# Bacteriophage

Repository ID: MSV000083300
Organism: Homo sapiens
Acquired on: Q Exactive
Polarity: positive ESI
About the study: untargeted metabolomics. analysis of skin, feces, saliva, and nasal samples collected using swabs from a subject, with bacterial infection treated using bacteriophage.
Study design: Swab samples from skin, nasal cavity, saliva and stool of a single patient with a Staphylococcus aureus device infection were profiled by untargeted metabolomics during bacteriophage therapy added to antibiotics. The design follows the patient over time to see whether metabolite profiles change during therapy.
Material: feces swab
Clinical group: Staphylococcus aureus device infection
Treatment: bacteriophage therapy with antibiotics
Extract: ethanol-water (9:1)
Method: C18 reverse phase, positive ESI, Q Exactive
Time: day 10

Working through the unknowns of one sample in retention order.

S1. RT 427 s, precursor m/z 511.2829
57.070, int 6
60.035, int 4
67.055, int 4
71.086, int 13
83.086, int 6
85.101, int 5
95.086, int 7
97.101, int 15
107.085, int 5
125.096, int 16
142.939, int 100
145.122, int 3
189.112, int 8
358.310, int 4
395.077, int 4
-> Fragments with one fitting formula: 125.096 C8H13O+, 107.085 C8H11+, 97.101 C7H13+, 95.086 C7H11+, 85.101 C6H13+, 83.086 C6H11+, 71.086 C5H11+, 57.070 C4H9+.

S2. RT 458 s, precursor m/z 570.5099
55.055, int 10 "C4H7+"
57.070, int 9 "C4H9+"
59.050, int 11 "C3H7O+"
60.045, int 100 "C2H6NO+"
67.055, int 9 "C5H7+"
69.070, int 14 "C5H9+"
71.086, int 6 "C5H11+"
81.070, int 23 "C6H9+"
83.086, int 11 "C6H11+"
86.060, int 6 "C4H8NO+"
90.055, int 8 "C3H8NO2+"
91.055, int 7 "C7H7+"
93.070, int 22 "C7H9+"
95.086, int 17 "C7H11+"
97.101, int 13 "C7H13+"
105.070, int 20 "C8H9+"
107.086, int 17 "C8H11+"
109.101, int 13 "C8H13+"
119.086, int 22 "C9H11+"
121.101, int 17 "C9H13+"
123.117, int 6 "C9H15+"
133.101, int 16 "C10H13+"
145.101, int 14 "C11H13+"
147.117, int 10 "C11H15+"
159.117, int 9 "C12H15+"
171.118, int 7 "C13H15+"
195.117, int 6 "C15H15+"
245.227, int 11 "C18H29+"
250.252, int 7
262.253, int 63 "C18H32N+"
263.238, int 8
272.260, int 9
280.263, int 55 "C18H34NO+"
298.274, int 17 "C18H36NO2+"
534.489, int 15 "C34H64NO3+"
552.501, int 62 "C34H66NO4+"
-> Likely formula C34H67NO5 ([M+H]+, ion C34H68NO5+). Estimated probability 0.97.

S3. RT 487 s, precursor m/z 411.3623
55.055, int 7 "C4H7+"
57.070, int 8 "C4H9+"
69.070, int 13 "C5H9+"
71.086, int 6 "C5H11+"
81.070, int 21 "C6H9+"
83.049, int 1
83.086, int 47 "C6H11+"
85.101, int 2 "C6H13+"
93.070, int 2
95.086, int 5 "C7H11+"
97.065, int 18 "C6H9O+"
97.101, int 6 "C7H13+"
107.049, int 2 "C7H7O+"
107.086, int 2 "C8H11+"
109.065, int 14 "C7H9O+"
109.101, int 4 "C8H13+"
121.101, int 1
123.117, int 2 "C9H15+"
135.117, int 3 "C10H15+"
149.133, int 2 "C11H17+"
157.101, int 3 "C12H13+"
161.097, int 2 "C11H13O+"
163.149, int 3 "C12H19+"
175.112, int 2 "C12H15O+"
275.274, int 2 "C20H35+"
327.268, int 2
411.363, int 100 "precursor"
-> [M+H]+ of C29H46O; best candidate, uncertain: Stigmasta-4,22-dien-3-one, CCC(C=CC(C)C1CCC2C3CCC4=CC(=O)CCC4(C)C3CCC12C)C(C)C. Class: Steroids and steroid derivatives. Estimated probability 0.56.
Candidates for C29H46O [M+H]+, with the chance of each: Stigmasta-4,22-dien-3-one, CCC(C=CC(C)C1CCC2C3CCC4=CC(=O)CCC4(C)C3CCC12C)C(C)C: 56% | none of these: 44%
